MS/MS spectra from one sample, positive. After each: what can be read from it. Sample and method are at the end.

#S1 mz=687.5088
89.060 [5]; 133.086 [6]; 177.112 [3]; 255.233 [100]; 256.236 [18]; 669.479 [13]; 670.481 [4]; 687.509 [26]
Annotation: Ion C35H73O12+, likely [M+H]+ of C35H72O12; structure open. Likely class: Organooxygen compounds. What was isolated is the M+2 isotope of that ion. Retention time: 6.9 min.

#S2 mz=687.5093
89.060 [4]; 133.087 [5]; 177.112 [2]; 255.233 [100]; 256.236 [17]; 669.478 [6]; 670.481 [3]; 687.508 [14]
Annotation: Ion formula probably C35H73O12+. What was isolated is the M+2 isotope of that ion. Retention time: 6.9 min.

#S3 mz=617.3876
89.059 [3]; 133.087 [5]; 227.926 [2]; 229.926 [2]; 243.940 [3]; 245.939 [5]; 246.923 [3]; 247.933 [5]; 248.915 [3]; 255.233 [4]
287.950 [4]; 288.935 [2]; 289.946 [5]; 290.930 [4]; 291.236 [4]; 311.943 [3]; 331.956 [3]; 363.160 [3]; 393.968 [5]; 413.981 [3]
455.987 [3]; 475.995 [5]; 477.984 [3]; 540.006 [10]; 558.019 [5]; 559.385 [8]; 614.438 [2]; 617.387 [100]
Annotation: Ion formula probably C30H58NaO11+. A better scan would help confirm this. Retention time: 6.9 min.

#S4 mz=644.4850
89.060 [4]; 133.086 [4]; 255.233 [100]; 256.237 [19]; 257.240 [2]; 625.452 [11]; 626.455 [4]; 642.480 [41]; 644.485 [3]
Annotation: Ion formula probably C34H71KNO7+. Another ion of the same compound would help confirm this. Retention time: 6.9 min.
Annotated peaks: m/z 255.233 C16H31O2+

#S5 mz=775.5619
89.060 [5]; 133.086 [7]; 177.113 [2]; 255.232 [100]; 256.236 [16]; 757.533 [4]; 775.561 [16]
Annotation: Ion formula probably C39H81O14+. What was isolated is the M+2 isotope of that ion. Retention time: 6.9 min.

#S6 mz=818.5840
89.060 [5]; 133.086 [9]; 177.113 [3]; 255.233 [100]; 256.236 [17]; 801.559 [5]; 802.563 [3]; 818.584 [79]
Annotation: Likely CCCCCCCCCCCCCC(=O)OCCOCCOCCOCCOCCOCCOCCOCCOCCOCCOCCOCCOCCO or a close isomer (C40H80O15, [M+NH4]+). Likely class: Fatty Acyls. Retention time: 6.8 min.
Candidates for C40H80O15 [M+NH4]+, with the chance of each: CCCCCCCCCCCCCC(=O)OCCOCCOCCOCCOCCOCCOCCOCCOCCOCCOCCOCCOCCO, p=0.78; none of these, p=0.22
Annotated peaks: m/z 818.584 C40H84NO15+ (precursor); m/z 801.559 C40H81O15+ loss of NH3; m/z 255.233 C16H31O2+; m/z 89.060 C4H9O2+

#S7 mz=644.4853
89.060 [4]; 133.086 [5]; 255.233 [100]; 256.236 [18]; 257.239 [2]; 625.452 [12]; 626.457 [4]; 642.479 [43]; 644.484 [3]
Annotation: Ion formula probably C34H71KNO7+. Another ion of the same compound would help confirm this. Retention time: 6.9 min.
Annotated peaks: m/z 255.233 C16H31O2+

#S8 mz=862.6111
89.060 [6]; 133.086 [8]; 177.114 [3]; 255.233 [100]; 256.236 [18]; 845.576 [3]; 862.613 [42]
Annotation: Likely CCCCCCCCCCCCCC(=O)OCCOCCOCCOCCOCCOCCOCCOCCOCCOCCOCCOCCOCCOCCO or a close isomer (C42H84O16, [M+NH4]+). Likely class: Fatty Acyls. Retention time: 6.8 min.
Candidates for C42H84O16 [M+NH4]+, with the chance of each: CCCCCCCCCCCCCC(=O)OCCOCCOCCOCCOCCOCCOCCOCCOCCOCCOCCOCCOCCOCCO, p=0.78; none of these, p=0.22
Annotated peaks: m/z 862.613 C42H88NO16+ (precursor); m/z 255.233 C16H31O2+; m/z 89.060 C4H9O2+

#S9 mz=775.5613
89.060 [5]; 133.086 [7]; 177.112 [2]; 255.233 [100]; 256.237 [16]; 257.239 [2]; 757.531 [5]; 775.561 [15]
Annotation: Ion formula probably C39H81O14+. What was isolated is the M+2 isotope of that ion. Retention time: 6.8 min.

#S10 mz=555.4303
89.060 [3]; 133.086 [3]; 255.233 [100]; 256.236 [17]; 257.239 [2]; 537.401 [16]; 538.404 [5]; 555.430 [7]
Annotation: Ion formula probably C29H61O9+. What was isolated is the M+2 isotope of that ion. Retention time: 6.9 min.

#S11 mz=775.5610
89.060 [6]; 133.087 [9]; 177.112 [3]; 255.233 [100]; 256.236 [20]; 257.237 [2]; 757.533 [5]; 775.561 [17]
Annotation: Ion formula probably C39H81O14+. What was isolated is the M+2 isotope of that ion. Retention time: 6.8 min.

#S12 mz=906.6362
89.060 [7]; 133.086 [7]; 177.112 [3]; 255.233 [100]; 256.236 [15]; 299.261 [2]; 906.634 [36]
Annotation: Likely CCCCCCCCCCCCCC(=O)OCCOCCOCCOCCOCCOCCOCCOCCOCCOCCOCCOCCOCCOCCOCCO or a close isomer (C44H88O17, [M+NH4]+). Likely class: Fatty Acyls. Retention time: 6.8 min.
Candidates for C44H88O17 [M+NH4]+, with the chance of each: CCCCCCCCCCCCCC(=O)OCCOCCOCCOCCOCCOCCOCCOCCOCCOCCOCCOCCOCCOCCOCCO, p=0.78; none of these, p=0.22
Annotated peaks: m/z 906.634 C44H92NO17+ (precursor); m/z 255.233 C16H31O2+; m/z 89.060 C4H9O2+

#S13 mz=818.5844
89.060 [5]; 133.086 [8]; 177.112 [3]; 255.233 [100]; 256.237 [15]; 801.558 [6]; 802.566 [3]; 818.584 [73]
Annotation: Ion formula probably C40H84NO15+. A better scan would help confirm this. Retention time: 6.8 min.

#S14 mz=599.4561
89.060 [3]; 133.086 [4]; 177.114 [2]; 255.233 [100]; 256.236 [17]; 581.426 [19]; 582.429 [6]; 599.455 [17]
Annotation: Ion formula probably C31H65O10+. What was isolated is the M+2 isotope of that ion. Retention time: 6.9 min.

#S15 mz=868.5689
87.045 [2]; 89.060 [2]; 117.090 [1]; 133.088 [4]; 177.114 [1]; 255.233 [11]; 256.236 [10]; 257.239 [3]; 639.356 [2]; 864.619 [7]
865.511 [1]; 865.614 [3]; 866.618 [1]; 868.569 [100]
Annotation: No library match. Formula: undetermined. Fragments with one fitting formula: 89.060 C4H9O2+, 87.045 C4H7O2+. Retention time: 6.8 min.

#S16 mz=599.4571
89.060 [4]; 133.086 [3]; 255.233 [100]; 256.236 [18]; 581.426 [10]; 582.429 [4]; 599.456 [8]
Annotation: Ion formula probably C31H65O10+. What was isolated is the M+2 isotope of that ion. Retention time: 6.9 min.

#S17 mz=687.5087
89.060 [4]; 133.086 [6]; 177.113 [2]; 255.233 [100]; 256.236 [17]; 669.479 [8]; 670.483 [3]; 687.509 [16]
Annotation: Ion formula probably C35H73O12+. What was isolated is the M+2 isotope of that ion. Retention time: 6.9 min.

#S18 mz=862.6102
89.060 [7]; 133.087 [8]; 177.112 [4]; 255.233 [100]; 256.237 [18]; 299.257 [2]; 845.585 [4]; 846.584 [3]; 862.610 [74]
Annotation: Likely CCCCCCCCCCCCCC(=O)OCCOCCOCCOCCOCCOCCOCCOCCOCCOCCOCCOCCOCCOCCO or a close isomer (C42H84O16, [M+NH4]+). Likely class: Fatty Acyls. Retention time: 6.8 min.
Candidates for C42H84O16 [M+NH4]+, with the chance of each: CCCCCCCCCCCCCC(=O)OCCOCCOCCOCCOCCOCCOCCOCCOCCOCCOCCOCCOCCOCCO, p=0.78; none of these, p=0.22
Annotated peaks: m/z 862.610 C42H88NO16+ (precursor); m/z 255.233 C16H31O2+; m/z 89.060 C4H9O2+

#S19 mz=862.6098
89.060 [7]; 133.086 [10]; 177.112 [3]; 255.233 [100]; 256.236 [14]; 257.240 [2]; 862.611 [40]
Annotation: Likely CCCCCCCCCCCCCC(=O)OCCOCCOCCOCCOCCOCCOCCOCCOCCOCCOCCOCCOCCOCCO or a close isomer (C42H84O16, [M+NH4]+). Likely class: Fatty Acyls. Retention time: 6.8 min.
Candidates for C42H84O16 [M+NH4]+, with the chance of each: CCCCCCCCCCCCCC(=O)OCCOCCOCCOCCOCCOCCOCCOCCOCCOCCOCCOCCOCCOCCO, p=0.78; none of these, p=0.22
Annotated peaks: m/z 862.611 C42H88NO16+ (precursor); m/z 255.233 C16H31O2+; m/z 89.060 C4H9O2+

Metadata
Sample origin: Homo sapiens
Mass spectrometer: maXis impact HD
Extract: 90% ethanol-water
Method: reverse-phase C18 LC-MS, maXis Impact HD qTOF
Material: stool (fecal swab)
Data set: American Gut Phase 1 - Metabolomics
Tags: human, stool, fecal, metabolome
